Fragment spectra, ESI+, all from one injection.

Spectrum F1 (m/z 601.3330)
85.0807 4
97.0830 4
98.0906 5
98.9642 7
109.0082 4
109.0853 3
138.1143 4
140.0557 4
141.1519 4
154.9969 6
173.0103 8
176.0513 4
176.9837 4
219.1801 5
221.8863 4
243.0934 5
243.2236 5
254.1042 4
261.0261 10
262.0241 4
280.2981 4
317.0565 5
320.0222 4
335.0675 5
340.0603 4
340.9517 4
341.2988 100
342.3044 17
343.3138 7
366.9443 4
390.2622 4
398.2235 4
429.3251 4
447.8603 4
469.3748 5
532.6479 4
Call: Tentatively the lipid LPI 18:0 (C27H53O12P, [M+H]+). Eluted at 7.2 min.

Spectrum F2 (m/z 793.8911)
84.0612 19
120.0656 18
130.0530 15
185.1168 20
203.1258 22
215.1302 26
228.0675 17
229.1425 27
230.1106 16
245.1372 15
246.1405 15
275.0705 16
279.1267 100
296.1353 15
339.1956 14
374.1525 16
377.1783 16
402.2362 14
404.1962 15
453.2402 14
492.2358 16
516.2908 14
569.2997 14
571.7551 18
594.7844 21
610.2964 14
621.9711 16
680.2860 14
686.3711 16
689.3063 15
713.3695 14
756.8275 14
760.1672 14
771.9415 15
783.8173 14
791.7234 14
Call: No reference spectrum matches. No confident formula. Eluted at 4.5 min.

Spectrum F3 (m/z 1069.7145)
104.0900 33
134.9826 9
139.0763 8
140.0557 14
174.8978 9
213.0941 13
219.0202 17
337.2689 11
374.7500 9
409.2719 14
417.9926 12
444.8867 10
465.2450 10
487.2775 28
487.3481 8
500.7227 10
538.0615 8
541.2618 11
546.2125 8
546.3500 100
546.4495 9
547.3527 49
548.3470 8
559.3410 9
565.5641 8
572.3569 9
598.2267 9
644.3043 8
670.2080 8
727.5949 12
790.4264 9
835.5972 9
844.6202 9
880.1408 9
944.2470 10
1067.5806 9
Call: The ion is C52H108N2NaO14P2+. Another ion of the same compound would help confirm this. Much of the strong signal is not assigned to this ion. Eluted at 7.5 min.

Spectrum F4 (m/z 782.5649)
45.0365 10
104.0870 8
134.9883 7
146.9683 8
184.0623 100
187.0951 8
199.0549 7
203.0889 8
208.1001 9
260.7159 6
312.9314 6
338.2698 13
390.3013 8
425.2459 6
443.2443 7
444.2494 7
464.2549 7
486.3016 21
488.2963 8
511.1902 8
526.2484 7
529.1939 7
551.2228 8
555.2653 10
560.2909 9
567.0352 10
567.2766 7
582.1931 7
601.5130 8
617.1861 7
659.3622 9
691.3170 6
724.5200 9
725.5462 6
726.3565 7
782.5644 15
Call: Best ion formula, uncertain: C44H81NO8P+. This scan alone may not settle the call. Much of the strong signal is not assigned to this ion. Eluted at 7.2 min.

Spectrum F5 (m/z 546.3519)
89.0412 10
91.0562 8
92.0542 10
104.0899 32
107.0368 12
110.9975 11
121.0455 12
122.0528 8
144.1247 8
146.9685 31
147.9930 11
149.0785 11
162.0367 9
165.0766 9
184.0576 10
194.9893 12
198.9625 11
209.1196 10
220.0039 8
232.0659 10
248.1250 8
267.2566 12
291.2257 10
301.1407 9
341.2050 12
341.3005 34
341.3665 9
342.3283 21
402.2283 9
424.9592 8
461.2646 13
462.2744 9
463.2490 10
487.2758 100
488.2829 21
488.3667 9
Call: The ion is C26H54NNaO7P+. This scan alone may not settle the call. Eluted at 7.4 min.

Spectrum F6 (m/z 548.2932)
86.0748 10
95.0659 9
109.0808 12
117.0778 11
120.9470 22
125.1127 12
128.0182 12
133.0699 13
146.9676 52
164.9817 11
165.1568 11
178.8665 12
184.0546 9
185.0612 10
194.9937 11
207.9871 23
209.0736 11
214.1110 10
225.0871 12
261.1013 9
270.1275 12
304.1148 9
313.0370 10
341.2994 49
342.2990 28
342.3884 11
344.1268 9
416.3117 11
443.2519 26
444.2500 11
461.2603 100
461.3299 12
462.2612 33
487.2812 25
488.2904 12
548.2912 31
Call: The ion is C24H48NNaO9P+. This scan alone may not settle the call. Eluted at 7.3 min.

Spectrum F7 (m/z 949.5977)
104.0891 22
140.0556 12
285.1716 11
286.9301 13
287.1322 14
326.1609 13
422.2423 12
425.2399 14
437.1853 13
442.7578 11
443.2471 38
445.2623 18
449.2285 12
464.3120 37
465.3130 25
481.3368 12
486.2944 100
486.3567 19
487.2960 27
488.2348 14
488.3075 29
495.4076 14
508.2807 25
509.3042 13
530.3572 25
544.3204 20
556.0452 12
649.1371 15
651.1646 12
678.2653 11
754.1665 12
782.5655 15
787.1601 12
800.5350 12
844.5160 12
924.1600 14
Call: Best ion formula, uncertain: C46H92N2NaO12P2+. Another ion of the same compound would help confirm this. Eluted at 7.1 min.
Peak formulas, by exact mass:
m/z 140.0556 C3H10NO5+

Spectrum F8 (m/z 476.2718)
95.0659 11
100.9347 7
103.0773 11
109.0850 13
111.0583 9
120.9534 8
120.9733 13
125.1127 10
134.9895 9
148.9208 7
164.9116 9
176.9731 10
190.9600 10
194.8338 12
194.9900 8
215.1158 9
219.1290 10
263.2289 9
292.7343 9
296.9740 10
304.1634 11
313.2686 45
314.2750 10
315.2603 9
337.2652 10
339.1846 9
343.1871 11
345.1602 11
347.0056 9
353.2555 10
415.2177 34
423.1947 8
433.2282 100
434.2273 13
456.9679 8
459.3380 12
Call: The ion is C21H44NNaO7P+. This scan alone may not settle the call. Much of the strong signal is not assigned to this ion. Eluted at 6.7 min.

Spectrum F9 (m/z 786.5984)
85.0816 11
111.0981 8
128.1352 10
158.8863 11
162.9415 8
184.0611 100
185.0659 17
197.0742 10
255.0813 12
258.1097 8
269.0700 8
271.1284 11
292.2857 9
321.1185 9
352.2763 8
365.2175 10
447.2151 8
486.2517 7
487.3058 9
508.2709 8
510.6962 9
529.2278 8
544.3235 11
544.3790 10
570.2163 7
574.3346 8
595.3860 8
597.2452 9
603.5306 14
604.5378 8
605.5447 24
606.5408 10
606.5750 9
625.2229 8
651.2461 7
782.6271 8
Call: The ion is C44H85NO8P+. Likely class: Glycerophospholipids. This scan alone may not settle the call. Eluted at 7.0 min.
Peak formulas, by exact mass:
m/z 544.3790 C29H55NO6P+
m/z 447.2151 C21H36O8P+
m/z 258.1097 C8H21NO6P+
m/z 162.9415 C3O6P+

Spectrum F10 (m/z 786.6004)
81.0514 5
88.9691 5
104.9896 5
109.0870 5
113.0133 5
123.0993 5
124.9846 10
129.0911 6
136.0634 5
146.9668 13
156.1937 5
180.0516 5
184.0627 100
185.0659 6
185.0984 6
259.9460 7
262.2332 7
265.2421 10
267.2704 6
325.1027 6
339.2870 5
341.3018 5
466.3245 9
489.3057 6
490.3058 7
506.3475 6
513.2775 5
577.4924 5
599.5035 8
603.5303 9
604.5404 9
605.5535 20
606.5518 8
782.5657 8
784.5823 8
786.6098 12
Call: Best ion formula, uncertain: C44H85NO8P+. Much of the strong signal is not assigned to this ion. Eluted at 7.6 min.

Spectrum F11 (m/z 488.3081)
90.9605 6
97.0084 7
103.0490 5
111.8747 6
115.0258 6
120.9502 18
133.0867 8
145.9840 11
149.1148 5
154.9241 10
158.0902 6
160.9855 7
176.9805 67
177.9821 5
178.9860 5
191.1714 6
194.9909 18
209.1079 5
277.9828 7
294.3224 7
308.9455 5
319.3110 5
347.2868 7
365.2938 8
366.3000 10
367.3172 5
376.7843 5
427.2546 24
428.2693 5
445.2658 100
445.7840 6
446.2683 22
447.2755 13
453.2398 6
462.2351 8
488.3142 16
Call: The ion is C23H48NNaO6P+. This scan alone may not settle the call. Eluted at 7.6 min.

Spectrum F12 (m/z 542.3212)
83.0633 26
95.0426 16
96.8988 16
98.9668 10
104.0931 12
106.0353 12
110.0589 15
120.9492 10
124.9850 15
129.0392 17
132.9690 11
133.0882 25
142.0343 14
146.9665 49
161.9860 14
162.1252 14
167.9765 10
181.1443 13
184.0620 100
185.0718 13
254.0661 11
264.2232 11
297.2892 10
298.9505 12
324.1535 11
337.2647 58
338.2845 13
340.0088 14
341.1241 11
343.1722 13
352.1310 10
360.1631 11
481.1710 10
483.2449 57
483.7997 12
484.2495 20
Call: Best ion formula, uncertain: C26H50NNaO7P+. This spectrum alone may not be enough to confirm it. Eluted at 6.5 min.
Peak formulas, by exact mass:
m/z 483.2449 C23H41NaO7P+ (loss of C3H9N)
m/z 338.2845 C24H36N+
m/z 324.1535 C11H28NNaO6P+
m/z 162.1252 C9H17NNa+
m/z 132.9690 C3H2O4P+
m/z 124.9850 C3H2NaO4+
m/z 110.0589 C6H8NO+

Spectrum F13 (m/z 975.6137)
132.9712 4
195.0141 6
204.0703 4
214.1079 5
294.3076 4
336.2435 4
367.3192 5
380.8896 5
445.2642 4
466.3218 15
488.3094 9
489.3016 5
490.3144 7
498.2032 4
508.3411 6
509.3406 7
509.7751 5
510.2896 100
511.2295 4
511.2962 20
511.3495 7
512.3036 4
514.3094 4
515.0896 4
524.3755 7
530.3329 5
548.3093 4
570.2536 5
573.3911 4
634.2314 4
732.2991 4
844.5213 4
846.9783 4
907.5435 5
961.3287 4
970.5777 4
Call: Tentatively 001, RAD, COC1CC2CCC(C)C(O)(O2)C(=O)C(=O)N2CCCCC2C(=O)OC(C(C)CC2CCC(OCCO)C(OC)C2)CC(=O)C(C)C=C(C)C(O)C(OC)C(=O)C(C)CC(C)C=CC=CC=C1C (C53H83NO14, [M+NH4]+). Eluted at 7.6 min.
Structure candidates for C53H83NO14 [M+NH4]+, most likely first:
0.58 001, RAD, COC1CC2CCC(C)C(O)(O2)C(=O)C(=O)N2CCCCC2C(=O)OC(C(C)CC2CCC(OCCO)C(OC)C2)CC(=O)C(C)C=C(C)C(O)C(OC)C(=O)C(C)CC(C)C=CC=CC=C1C
0.42 not listed
Peak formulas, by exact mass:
m/z 844.5213 C47H74NO12+ (loss of C6H13NO2)
m/z 570.2536 C27H40NO12+
m/z 510.2896 C23H44NO11+
m/z 508.3411 C32H46NO4+
m/z 490.3144 C28H44NO6+
m/z 367.3192 C23H43O3+
m/z 214.1079 C10H16NO4+
m/z 195.0141 C5H7O8+

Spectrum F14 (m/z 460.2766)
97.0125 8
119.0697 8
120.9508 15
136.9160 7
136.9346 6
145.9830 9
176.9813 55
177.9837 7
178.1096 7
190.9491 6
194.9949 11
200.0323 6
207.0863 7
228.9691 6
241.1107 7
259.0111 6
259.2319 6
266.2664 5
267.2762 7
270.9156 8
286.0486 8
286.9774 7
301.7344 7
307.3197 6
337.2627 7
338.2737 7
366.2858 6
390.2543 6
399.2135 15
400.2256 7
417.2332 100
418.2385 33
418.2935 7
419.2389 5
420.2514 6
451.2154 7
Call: The ion is C21H44NNaO6P+. This scan alone may not settle the call. Much of the strong signal is not assigned to this ion. Eluted at 6.9 min.

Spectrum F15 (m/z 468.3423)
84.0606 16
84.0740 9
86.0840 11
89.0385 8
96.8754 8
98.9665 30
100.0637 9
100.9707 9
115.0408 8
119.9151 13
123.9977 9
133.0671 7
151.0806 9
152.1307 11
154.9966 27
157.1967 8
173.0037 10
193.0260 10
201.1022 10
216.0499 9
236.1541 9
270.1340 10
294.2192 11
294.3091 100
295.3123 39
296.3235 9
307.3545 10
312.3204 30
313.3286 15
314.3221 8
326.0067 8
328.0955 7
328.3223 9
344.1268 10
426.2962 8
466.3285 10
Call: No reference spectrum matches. No confident formula. Eluted at 7.5 min.

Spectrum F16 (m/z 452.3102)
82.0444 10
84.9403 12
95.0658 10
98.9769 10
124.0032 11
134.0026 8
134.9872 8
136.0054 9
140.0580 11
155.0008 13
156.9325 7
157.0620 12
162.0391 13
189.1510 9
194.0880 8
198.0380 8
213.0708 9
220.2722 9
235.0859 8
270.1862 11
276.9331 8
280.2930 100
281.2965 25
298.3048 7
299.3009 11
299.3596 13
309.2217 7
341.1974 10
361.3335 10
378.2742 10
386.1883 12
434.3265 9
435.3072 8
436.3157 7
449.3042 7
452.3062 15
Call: Best ion formula, uncertain: C22H47NO6P+. This scan alone may not settle the call. Eluted at 7.1 min.

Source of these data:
Organism or sample type: Homo sapiens
MS platform: maXis
Study design: Cross-sectional and some longitudinal sputum samples from adult patients were profiled by untargeted LC-MS/MS to relate sputum metabolome to disease severity and microbiome. Samples were extracted with ethyl acetate/methanol and with ethanol.
Method: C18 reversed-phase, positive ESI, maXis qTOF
Material: sputum
Dataset: Cross Sectional CF Sputum Samples
Keywords: cystic fibrosis, sputum
